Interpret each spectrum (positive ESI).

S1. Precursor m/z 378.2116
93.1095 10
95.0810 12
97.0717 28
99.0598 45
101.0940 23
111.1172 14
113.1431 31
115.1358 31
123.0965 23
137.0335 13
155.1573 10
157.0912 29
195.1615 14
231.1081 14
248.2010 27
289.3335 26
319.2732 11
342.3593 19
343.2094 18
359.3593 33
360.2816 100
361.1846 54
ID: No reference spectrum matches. No confident formula. Low-mass fragments fit 111.1172 C8H15+. tR 480 s.

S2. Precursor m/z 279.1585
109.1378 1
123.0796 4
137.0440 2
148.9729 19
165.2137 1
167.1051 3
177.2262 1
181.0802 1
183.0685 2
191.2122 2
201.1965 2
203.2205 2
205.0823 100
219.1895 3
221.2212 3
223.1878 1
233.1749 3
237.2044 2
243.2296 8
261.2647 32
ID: Composition C16H23O4+; not identified further. This scan alone may not settle the call. Some main peaks are unassigned, so the spectrum may be mixed. tR 487 s.

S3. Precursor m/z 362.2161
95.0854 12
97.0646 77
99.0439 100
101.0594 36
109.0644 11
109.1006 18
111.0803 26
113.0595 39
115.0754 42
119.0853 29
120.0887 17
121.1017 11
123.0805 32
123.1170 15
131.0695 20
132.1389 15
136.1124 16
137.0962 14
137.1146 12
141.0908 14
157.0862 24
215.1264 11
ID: C17H32NO7+; most likely C17H28O7 as [M+NH4]+. No structure assigned. Confidence 0.78. tR 488 s.

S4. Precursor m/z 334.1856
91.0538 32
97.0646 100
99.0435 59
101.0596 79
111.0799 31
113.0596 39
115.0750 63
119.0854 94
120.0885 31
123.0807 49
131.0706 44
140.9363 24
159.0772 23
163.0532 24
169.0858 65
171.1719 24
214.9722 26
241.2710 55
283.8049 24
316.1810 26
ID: Ion formula probably C15H28NO7+. This spectrum alone may not be enough to confirm it. Confidence 0.81. tR 489 s.

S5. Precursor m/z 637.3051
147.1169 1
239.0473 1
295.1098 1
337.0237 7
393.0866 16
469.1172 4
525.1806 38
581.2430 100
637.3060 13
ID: Ion formula probably C33H51O8P2+. Another ion of the same compound would help confirm this. Confidence 0.68. tR 490 s.

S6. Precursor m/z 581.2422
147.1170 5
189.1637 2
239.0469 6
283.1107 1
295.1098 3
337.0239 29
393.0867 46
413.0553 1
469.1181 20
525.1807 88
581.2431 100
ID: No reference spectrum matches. No confident formula. Losses from the precursor: C4H8 to 525.1807. Low-mass fragments fit 147.1170 C11H15+. tR 492 s.

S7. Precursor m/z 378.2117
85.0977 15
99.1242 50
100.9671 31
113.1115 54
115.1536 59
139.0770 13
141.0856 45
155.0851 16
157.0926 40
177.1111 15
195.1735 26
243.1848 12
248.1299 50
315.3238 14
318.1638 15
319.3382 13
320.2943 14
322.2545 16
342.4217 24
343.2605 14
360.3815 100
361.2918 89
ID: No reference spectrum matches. No confident formula. Low-mass fragments fit 155.0851 C12H11+. tR 494 s.

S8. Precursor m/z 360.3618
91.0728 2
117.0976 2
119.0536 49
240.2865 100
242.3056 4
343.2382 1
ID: Ion formula probably C25H46N+. This scan alone may not settle the call. Some main peaks are unassigned, so the spectrum may be mixed. tR 498 s.

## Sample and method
Organism or sample type: Homo sapiens
MS platform: LTQ Orbitrap Velos
Sample: time: 24 h; extract: chloroform/methanol lipid phase (MPLEx); material: hepatocarcinoma cell line cells; method: lipidomics LC-MS/MS positive mode, LTQ Orbitrap Velos; treatment: mock infection (no virus)
Project: Hepatocarcinoma cell line Lipidome response to Ebola (GNPS)
Tags: omics, lipidomics, Ebola
